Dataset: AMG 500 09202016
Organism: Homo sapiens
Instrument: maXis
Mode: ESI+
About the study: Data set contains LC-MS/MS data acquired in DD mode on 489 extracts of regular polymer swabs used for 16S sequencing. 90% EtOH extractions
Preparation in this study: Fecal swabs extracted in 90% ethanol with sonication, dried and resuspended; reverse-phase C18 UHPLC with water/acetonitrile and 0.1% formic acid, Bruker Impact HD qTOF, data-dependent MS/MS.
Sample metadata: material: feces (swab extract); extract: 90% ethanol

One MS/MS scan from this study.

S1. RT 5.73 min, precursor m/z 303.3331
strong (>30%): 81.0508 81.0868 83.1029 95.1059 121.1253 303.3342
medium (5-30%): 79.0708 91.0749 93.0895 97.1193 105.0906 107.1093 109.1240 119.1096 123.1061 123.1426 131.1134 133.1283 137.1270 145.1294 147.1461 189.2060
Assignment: Small ions: 91.0749 C4H11O2+.
